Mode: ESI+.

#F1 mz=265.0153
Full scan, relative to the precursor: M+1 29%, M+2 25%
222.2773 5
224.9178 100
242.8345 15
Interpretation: Likely inorganic or metal-containing ion. (p = 0.65). Observed at 10.0 min. CE 35.

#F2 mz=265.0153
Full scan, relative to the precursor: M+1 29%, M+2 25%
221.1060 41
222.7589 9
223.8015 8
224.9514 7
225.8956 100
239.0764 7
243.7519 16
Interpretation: Likely inorganic or metal-containing ion. (p = 0.65). Observed at 10.0 min. CE 35.

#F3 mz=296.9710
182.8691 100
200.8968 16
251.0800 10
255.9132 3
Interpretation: Likely inorganic or metal-containing ion. (p = 0.65). Observed at 10.1 min. CE 35.

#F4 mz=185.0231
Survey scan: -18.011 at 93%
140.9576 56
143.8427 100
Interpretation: Likely inorganic or metal-containing ion. (p = 0.65). Observed at 10.2 min. CE 35.

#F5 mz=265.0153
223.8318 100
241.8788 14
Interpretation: Likely inorganic or metal-containing ion. (p = 0.65). Observed at 10.2 min. CE 35.

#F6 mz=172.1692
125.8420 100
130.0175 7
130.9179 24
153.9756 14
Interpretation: Best ion formula, uncertain: C10H22NO+. Much of the strong signal is not assigned to this ion. Observed at 10.3 min. CE 35.

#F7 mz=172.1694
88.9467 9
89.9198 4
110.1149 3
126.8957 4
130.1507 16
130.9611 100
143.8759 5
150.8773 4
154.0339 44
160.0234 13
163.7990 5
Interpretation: Best ion formula, uncertain: C10H22NO+. Much of the strong signal is not assigned to this ion. Observed at 10.5 min. CE 35.

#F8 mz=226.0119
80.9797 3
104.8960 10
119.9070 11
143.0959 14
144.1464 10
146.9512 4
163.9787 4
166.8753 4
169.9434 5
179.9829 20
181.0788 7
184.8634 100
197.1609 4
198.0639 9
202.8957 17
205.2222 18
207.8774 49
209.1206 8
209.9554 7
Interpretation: Likely inorganic or metal-containing ion. (p = 0.65). Observed at 10.5 min. CE 35.

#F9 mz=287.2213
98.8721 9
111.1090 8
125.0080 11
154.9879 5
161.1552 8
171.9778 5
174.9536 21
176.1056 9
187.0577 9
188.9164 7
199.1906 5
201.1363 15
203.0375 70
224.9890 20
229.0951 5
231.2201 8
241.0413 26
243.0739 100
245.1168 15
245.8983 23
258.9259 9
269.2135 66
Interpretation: Best ion formula, uncertain: C16H31O4+. Much of the strong signal is not assigned to this ion. The spectrum may be mixed. Observed at 10.6 min. CE 35.

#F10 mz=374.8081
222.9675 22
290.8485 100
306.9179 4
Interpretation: Likely inorganic or metal-containing ion. (p = 0.65). Observed at 10.6 min. CE 35.

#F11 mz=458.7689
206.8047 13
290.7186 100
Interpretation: Likely inorganic or metal-containing ion. A better scan would help confirm this. (p = 0.78). Observed at 10.6 min. CE 35.

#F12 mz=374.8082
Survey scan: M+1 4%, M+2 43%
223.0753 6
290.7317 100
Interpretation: Likely inorganic or metal-containing ion. (p = 0.65). Observed at 10.7 min. CE 35.

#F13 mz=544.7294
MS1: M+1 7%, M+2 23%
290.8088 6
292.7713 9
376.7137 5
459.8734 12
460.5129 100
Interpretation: Likely inorganic or metal-containing ion. (p = 0.65). Observed at 10.8 min. CE 35.

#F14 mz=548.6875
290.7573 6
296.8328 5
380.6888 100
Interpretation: Likely inorganic or metal-containing ion. (p = 0.65). Observed at 10.9 min. CE 35.

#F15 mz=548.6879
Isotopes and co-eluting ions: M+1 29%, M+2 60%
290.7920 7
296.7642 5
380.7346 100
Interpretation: Likely inorganic or metal-containing ion. (p = 0.65). Observed at 11.0 min. CE 35.

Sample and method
Listed for the study as a whole: Petroselinum crispum, blank sample
Acquired on: LTQ-FT (Thermo Fisher Scientific)
Sample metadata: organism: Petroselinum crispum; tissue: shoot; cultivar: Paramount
Data set: LC-MS analysis of parsley
